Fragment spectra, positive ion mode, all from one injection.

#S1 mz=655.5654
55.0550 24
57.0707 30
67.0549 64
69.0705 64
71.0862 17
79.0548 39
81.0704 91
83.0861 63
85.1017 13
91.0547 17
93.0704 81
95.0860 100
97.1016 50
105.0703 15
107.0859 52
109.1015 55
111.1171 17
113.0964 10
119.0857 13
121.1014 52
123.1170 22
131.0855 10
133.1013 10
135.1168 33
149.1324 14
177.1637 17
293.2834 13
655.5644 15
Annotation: Best ion formula, uncertain: C43H75O4+. Observed at 23.6 min.
Fragment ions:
  655.5644 C43H75O4+ (precursor)
  177.1637 C13H21+
  149.1324 C11H17+
  135.1168 C10H15+
  133.1013 C10H13+
  131.0855 C10H11+
  123.1170 C9H15+
  121.1014 C9H13+
  119.0857 C9H11+
  113.0964 C7H13O+
  111.1171 C8H15+
  109.1015 C8H13+
  107.0859 C8H11+
  105.0703 C8H9+
  97.1016 C7H13+
  95.0860 C7H11+
  93.0704 C7H9+
  91.0547 C7H7+
  85.1017 C6H13+
  83.0861 C6H11+
  81.0704 C6H9+
  79.0548 C6H7+
  71.0862 C5H11+
  69.0705 C5H9+
  67.0549 C5H7+
  57.0707 C4H9+
  55.0550 C4H7+

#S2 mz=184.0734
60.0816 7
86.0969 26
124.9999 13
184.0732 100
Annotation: Composition C5H15NO4P+; not identified further. Estimated probability 1.00. Observed at 23.9 min.
Candidates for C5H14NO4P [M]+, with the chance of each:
  Phosphocholine, C[N+](C)(C)CCOP(=O)([O-])O, p=0.49
  none of these, p=0.51
Fragment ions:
  184.0732 C5H15NO4P+ (precursor)
  124.9999 C2H6O4P+
  86.0969 C5H12N+
  60.0816 C3H10N+

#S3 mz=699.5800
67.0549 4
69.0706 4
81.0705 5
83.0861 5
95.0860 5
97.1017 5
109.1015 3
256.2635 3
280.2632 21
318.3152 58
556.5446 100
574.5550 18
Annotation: Fragments with one fitting formula: 97.1017 C7H13+, 95.0860 C7H11+, 83.0861 C6H11+. Observed at 23.9 min.

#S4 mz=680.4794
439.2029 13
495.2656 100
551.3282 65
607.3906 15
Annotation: Tentatively Tris(2,4-di-tert-butylphenyl)phosphate, CC(C)(C)c1ccc(OP(=O)(Oc2ccc(C(C)(C)C)cc2C(C)(C)C)Oc2ccc(C(C)(C)C)cc2C(C)(C)C)c(C(C)(C)C)c1 or a related isomer (C42H63O4P, [M+NH4]+). Likely class: Organic phosphoric acids and derivatives. Estimated probability 0.64. Observed at 23.9 min.
Candidates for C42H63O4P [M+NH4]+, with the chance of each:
  Tris(2,4-di-tert-butylphenyl)phosphate, CC(C)(C)c1ccc(OP(=O)(Oc2ccc(C(C)(C)C)cc2C(C)(C)C)Oc2ccc(C(C)(C)C)cc2C(C)(C)C)c(C(C)(C)C)c1, p=0.32
  none of these, p=0.68
Fragment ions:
  551.3282 C34H48O4P+
  495.2656 C30H40O4P+
  439.2029 C26H32O4P+

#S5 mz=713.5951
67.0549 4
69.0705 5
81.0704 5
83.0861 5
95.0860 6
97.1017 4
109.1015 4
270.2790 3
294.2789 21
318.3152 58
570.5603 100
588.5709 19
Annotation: Fragments with one fitting formula: 95.0860 C7H11+, 81.0704 C6H9+. Observed at 23.9 min.

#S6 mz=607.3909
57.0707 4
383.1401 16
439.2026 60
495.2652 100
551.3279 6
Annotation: C38H56O4P+; most likely C38H55O4P as [M+H]+. No structure assigned. Observed at 24.0 min.

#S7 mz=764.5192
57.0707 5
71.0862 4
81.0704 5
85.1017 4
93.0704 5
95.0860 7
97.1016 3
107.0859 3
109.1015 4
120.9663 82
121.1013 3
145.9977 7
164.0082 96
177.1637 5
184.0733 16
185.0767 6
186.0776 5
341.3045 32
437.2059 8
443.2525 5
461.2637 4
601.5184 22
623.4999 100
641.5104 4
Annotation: Composition C41H76NNaO8P+; not identified further. Observed at 24.0 min.

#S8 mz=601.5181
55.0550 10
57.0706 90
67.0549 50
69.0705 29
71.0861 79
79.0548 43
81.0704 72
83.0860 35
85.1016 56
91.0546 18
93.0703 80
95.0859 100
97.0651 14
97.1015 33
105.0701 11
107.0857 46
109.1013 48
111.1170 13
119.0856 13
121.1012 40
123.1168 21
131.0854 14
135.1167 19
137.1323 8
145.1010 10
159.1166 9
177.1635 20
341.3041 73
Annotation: Best ion formula, uncertain: C39H69O4+. Observed at 24.0 min.
Fragment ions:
  177.1635 C13H21+
  159.1166 C12H15+
  145.1010 C11H13+
  137.1323 C10H17+
  135.1167 C10H15+
  131.0854 C10H11+
  123.1168 C9H15+
  121.1012 C9H13+
  119.0856 C9H11+
  111.1170 C8H15+
  109.1013 C8H13+
  107.0857 C8H11+
  105.0701 C8H9+
  97.1015 C7H13+
  97.0651 C6H9O+
  95.0859 C7H11+
  93.0703 C7H9+
  91.0546 C7H7+
  85.1016 C6H13+
  83.0860 C6H11+
  81.0704 C6H9+
  79.0548 C6H7+
  71.0861 C5H11+
  69.0705 C5H9+
  67.0549 C5H7+
  57.0706 C4H9+
  55.0550 C4H7+

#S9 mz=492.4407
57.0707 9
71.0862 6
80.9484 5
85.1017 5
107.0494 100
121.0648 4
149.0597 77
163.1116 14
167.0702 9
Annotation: Tentatively octadecyl 3-(3-tert-butyl-4-hydroxyphenyl)propanoate, CCCCCCCCCCCCCCCCCCOC(=O)CCc1ccc(O)c(C(C)(C)C)c1 or a related isomer (C31H54O3, [M+NH4]+). Likely class: Fatty Acyls. Estimated probability 0.69. Observed at 24.1 min.
Candidates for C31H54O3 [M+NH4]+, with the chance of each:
  octadecyl 3-(3-tert-butyl-4-hydroxyphenyl)propanoate, CCCCCCCCCCCCCCCCCCOC(=O)CCc1ccc(O)c(C(C)(C)C)c1, p=0.69
  tetradecyl 3-(3,5-ditert-butyl-4-hydroxyphenyl)propanoate, CCCCCCCCCCCCCCOC(=O)CCc1cc(C(C)(C)C)c(O)c(C(C)(C)C)c1, p=0.04
  none of these, p=0.27
Fragment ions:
  167.0702 C9H11O3+
  163.1116 C11H15O+
  149.0597 C9H9O2+
  107.0494 C7H7O+
  85.1017 C6H13+
  71.0862 C5H11+
  57.0707 C4H9+

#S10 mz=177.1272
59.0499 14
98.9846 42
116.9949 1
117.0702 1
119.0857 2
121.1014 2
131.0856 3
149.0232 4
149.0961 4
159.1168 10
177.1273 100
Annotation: Composition C12H17O+; not identified further. Observed at 24.1 min.

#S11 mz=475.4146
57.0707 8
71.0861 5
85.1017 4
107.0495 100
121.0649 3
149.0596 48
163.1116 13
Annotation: [M+H]+ of C31H54O3; probably octadecyl 3-(3-tert-butyl-4-hydroxyphenyl)propanoate, CCCCCCCCCCCCCCCCCCOC(=O)CCc1ccc(O)c(C(C)(C)C)c1 or a near isomer. Likely class: Fatty Acyls. Estimated probability 0.71. Observed at 24.2 min.
Candidates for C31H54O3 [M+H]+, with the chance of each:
  octadecyl 3-(3-tert-butyl-4-hydroxyphenyl)propanoate, CCCCCCCCCCCCCCCCCCOC(=O)CCc1ccc(O)c(C(C)(C)C)c1, p=0.71
  tetradecyl 3-(3,5-ditert-butyl-4-hydroxyphenyl)propanoate, CCCCCCCCCCCCCCOC(=O)CCc1cc(C(C)(C)C)c(O)c(C(C)(C)C)c1, p=0.04
  none of these, p=0.25
Fragment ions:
  163.1116 C11H15O+
  149.0596 C9H9O2+
  107.0495 C7H7O+
  85.1017 C6H13+
  71.0861 C5H11+
  57.0707 C4H9+

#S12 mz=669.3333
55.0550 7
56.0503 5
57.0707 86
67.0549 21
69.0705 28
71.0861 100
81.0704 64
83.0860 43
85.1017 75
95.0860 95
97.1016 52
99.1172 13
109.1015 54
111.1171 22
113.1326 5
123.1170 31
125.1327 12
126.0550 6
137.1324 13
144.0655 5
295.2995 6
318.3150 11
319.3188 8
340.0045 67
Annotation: Fragments with one fitting formula: 144.0655 C6H10NO3+, 137.1324 C10H17+, 126.0550 C6H8NO2+, 125.1327 C9H17+, 123.1170 C9H15+, 113.1326 C8H17+, 111.1171 C8H15+, 109.1015 C8H13+, 99.1172 C7H15+, 97.1016 C7H13+, 95.0860 C7H11+, 85.1017 C6H13+, 83.0860 C6H11+, 81.0704 C6H9+, 71.0861 C5H11+, 69.0705 C5H9+, 67.0549 C5H7+, 57.0707 C4H9+, 56.0503 C3H6N+, 55.0550 C4H7+. Observed at 24.2 min.

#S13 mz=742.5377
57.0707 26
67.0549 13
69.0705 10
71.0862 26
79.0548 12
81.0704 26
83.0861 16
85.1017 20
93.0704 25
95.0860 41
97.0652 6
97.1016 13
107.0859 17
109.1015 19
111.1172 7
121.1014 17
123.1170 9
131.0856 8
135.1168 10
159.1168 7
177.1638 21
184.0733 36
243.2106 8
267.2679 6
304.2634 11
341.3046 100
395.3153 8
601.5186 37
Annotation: Composition C41H77NO8P+; not identified further. Likely class: Glycerophospholipids. Estimated probability 1.00. Observed at 24.3 min.
Fragment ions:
  601.5186 C39H69O4+
  395.3153 C24H43O4+
  304.2634 C20H34NO+
  243.2106 C18H27+
  184.0733 C5H15NO4P+
  177.1638 C13H21+
  159.1168 C12H15+
  135.1168 C10H15+
  131.0856 C10H11+
  123.1170 C9H15+
  121.1014 C9H13+
  111.1172 C8H15+
  109.1015 C8H13+
  107.0859 C8H11+
  97.1016 C7H13+
  97.0652 C6H9O+
  95.0860 C7H11+
  93.0704 C7H9+
  85.1017 C6H13+
  83.0861 C6H11+
  81.0704 C6H9+
  79.0548 C6H7+
  71.0862 C5H11+
  69.0705 C5H9+
  67.0549 C5H7+
  57.0707 C4H9+

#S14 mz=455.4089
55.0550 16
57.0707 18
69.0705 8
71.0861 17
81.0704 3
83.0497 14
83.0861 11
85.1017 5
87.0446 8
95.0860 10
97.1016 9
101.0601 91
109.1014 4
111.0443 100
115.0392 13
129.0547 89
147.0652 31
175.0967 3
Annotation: C28H55O4+; most likely C28H54O4 as [M+H]+. No structure assigned. Likely class: Fatty Acyls. Estimated probability 0.99. Observed at 24.3 min.
Candidates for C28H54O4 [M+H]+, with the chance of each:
  6-docosoxy-6-oxohexanoic acid, CCCCCCCCCCCCCCCCCCCCCCOC(=O)CCCCC(=O)O, p=0.28
  diundecyl hexanedioate, CCCCCCCCCCCOC(=O)CCCCC(=O)OCCCCCCCCCCC, p=0.05
  1-O-octyl 6-O-tetradecyl hexanedioate, CCCCCCCCCCCCCCOC(=O)CCCCC(=O)OCCCCCCCC, p=0.04
  none of these, p=0.63
Fragment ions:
  147.0652 C6H11O4+
  129.0547 C6H9O3+
  115.0392 C5H7O3+
  111.0443 C6H7O2+
  109.1014 C8H13+
  101.0601 C5H9O2+
  97.1016 C7H13+
  95.0860 C7H11+
  87.0446 C4H7O2+
  85.1017 C6H13+
  83.0861 C6H11+
  83.0497 C5H7O+
  71.0861 C5H11+
  69.0705 C5H9+
  57.0707 C4H9+
  55.0550 C4H7+

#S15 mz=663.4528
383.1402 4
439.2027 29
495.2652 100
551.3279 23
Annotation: Likely Tris(2,4-di-tert-butylphenyl)phosphate, CC(C)(C)c1ccc(OP(=O)(Oc2ccc(C(C)(C)C)cc2C(C)(C)C)Oc2ccc(C(C)(C)C)cc2C(C)(C)C)c(C(C)(C)C)c1 (C42H63O4P, [M+H]+). Observed at 24.3 min.

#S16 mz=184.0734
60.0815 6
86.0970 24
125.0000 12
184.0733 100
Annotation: Composition C5H15NO4P+; not identified further. Estimated probability 1.00. Observed at 24.4 min.
Candidates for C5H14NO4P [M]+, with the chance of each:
  Phosphocholine, C[N+](C)(C)CCOP(=O)([O-])O, p=0.49
  none of these, p=0.51
Fragment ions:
  184.0733 C5H15NO4P+ (precursor)
  125.0000 C2H6O4P+
  86.0970 C5H12N+
  60.0815 C3H10N+

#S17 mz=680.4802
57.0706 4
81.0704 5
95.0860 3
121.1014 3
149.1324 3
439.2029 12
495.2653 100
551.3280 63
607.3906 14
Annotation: Best ion formula, uncertain: C42H67NO4P+. This ion alone may not settle the call. Observed at 24.5 min.

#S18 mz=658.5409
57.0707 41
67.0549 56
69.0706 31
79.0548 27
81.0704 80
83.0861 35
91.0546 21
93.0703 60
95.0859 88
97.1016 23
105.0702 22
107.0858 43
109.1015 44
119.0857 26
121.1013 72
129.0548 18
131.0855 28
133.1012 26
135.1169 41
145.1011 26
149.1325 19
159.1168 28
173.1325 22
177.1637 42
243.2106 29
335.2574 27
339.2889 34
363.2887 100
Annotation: Composition C41H72NO5+; not identified further. Likely class: Glycerolipids. Estimated probability 1.00. Observed at 24.5 min.
Fragment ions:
  243.2106 C18H27+
  177.1637 C13H21+
  173.1325 C13H17+
  159.1168 C12H15+
  149.1325 C11H17+
  145.1011 C11H13+
  135.1169 C10H15+
  133.1012 C10H13+
  131.0855 C10H11+
  129.0548 C6H9O3+
  121.1013 C9H13+
  119.0857 C9H11+
  109.1015 C8H13+
  107.0858 C8H11+
  105.0702 C8H9+
  97.1016 C7H13+
  95.0859 C7H11+
  93.0703 C7H9+
  91.0546 C7H7+
  83.0861 C6H11+
  81.0704 C6H9+
  79.0548 C6H7+
  69.0706 C5H9+
  67.0549 C5H7+
  57.0707 C4H9+

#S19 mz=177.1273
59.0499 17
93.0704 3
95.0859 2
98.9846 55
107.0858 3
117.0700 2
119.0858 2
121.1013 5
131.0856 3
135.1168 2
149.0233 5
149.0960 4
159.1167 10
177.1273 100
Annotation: Composition C12H17O+; not identified further. Observed at 24.7 min.

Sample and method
Species named by the depositors: Bathymodiolus antarcticus|1684310
Acquired on: Q Exactive
Preparation in this study: Gill filament tissue extracts analysed by UPLC-MS/MS on a Q Exactive.
Study design: Spatial metabolomics of deep-sea mussel gill tissue hosting intracellular symbiotic bacteria. The UPLC-MS/MS assay profiles gill filament extracts from several Bathymodiolus and related mussel species, alongside blanks.
Material: gill filament
Title: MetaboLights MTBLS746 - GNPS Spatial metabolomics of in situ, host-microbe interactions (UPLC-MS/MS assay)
